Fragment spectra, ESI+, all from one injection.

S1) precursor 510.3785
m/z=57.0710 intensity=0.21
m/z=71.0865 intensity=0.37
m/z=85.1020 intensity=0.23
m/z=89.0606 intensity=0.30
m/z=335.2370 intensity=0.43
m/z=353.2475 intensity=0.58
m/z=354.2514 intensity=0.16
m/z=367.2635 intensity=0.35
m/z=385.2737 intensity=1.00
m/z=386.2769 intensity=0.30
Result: Likely formula C29H48O6 ([M+NH4]+, ion C29H52NO6+). Some main peaks are unassigned, so the spectrum may be mixed. Elutes at 16.3 min.

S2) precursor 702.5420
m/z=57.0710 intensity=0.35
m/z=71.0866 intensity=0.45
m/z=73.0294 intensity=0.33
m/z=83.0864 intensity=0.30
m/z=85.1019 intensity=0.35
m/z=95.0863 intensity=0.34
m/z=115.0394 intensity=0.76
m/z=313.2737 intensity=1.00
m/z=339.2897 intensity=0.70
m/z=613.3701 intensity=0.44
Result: Probably PE O-34:2, C39H76NO7P, as [M+H]+. Estimated probability 0.74. Elutes at 16.3 min.
Fragment ions: 57.0710: C4H9+; 71.0866: C5H11+; 73.0294: C3H5O2+; 83.0864: C6H11+; 85.1019: C6H13+; 95.0863: C7H11+; 115.0394: C5H7O3+; 313.2737: C19H37O3+; 339.2897: C21H39O3+

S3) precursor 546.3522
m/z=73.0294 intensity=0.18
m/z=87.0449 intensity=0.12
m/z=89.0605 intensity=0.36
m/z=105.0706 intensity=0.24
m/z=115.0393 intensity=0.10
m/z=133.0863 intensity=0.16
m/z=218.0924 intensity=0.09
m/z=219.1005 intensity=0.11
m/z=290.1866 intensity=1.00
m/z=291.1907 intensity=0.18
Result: Low-mass fragments fit 115.0393 C5H7O3+, 105.0706 C8H9+, 89.0605 C4H9O2+, 87.0449 C4H7O2+, 73.0294 C3H5O2+. Possible markers: 89.0605 (polyethylene glycol unit). Elutes at 16.2 min.

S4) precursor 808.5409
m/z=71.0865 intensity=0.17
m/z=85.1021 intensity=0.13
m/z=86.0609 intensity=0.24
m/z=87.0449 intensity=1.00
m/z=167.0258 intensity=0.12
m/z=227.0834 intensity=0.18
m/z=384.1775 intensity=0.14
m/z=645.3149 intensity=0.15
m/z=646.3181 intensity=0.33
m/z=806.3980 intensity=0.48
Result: Best ion formula, uncertain: C41H78NO14+. Estimated probability 0.51. Elutes at 16.3 min.
Fragment ions: 71.0865: C5H11+; 85.1021: C6H13+; 87.0449: C4H7O2+

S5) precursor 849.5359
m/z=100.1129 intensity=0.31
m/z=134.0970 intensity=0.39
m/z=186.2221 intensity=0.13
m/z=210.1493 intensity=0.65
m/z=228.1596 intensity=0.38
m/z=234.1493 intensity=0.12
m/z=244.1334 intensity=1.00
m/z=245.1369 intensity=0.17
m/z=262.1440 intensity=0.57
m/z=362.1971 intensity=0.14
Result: Low-mass fragments fit 134.0970 C9H12N+, 100.1129 C6H14N+. Elutes at 16.3 min.

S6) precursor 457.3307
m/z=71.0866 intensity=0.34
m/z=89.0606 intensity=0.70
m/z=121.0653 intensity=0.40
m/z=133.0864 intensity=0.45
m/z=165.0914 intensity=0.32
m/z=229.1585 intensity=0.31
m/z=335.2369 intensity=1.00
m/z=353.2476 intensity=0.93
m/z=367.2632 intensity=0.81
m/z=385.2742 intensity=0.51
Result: Best ion formula, uncertain: C29H45O4+. This ion alone may not settle the call. Estimated probability 0.74. Elutes at 16.2 min.
Fragment ions: 71.0866: C5H11+; 121.0653: C8H9O+; 165.0914: C10H13O2+; 229.1585: C16H21O+; 353.2476: C24H33O2+; 367.2632: C25H35O2+; 385.2742: C25H37O3+

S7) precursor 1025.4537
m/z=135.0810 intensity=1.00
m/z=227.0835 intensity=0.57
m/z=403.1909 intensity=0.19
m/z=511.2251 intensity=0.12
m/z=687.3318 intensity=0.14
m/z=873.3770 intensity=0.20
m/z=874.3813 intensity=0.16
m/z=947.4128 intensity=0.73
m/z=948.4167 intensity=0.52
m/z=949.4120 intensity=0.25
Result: Mass differences fit C6H6 to 947.4128. Elutes at 16.2 min.

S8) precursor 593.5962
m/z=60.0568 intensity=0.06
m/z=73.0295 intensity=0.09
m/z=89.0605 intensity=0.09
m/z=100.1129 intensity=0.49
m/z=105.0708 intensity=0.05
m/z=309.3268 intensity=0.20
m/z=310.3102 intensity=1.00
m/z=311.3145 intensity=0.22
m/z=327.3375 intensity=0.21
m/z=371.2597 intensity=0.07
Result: [M+H]+ of C38H76N2O2; probably CCCCCCCCCCCCCCCCCC(=O)NCCNC(=O)CCCCCCCCCCCCCCCCC or a near isomer. Class: Fatty Acyls. Estimated probability 0.71. Elutes at 16.2 min.
Structure candidates for C38H76N2O2 [M+H]+, most likely first: CCCCCCCCCCCCCCCCCC(=O)NCCNC(=O)CCCCCCCCCCCCCCCCC 0.71; not listed 0.29
Fragment ions: 73.0295: C3H5O2+; 100.1129: C6H14N+; 105.0708: C8H9+; 309.3268: C20H41N2+; 310.3102: C20H40NO+; 327.3375: C20H43N2O+

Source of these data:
Source: Fusarium fujikuroi
Acquired on: Q Exactive
Study design: Fusarium fujikuroi was grown in high- or low-nitrogen ICI medium, with or without conditioned medium from Ralstonia solanacearum GMI1000 or its ralsolamycin-deficient ΔrmyA mutant. The study asks how the bacterial lipopeptide ralsolamycin changes fungal secondary metabolite production.
Material: culture extract
Treatment: conditioned medium of R. solanacearum ΔrmyA mutant (no ralsolamycin)
Medium: high-nitrogen ICI medium (60 mM NH4NO3)
Project: Fusarium
Accession: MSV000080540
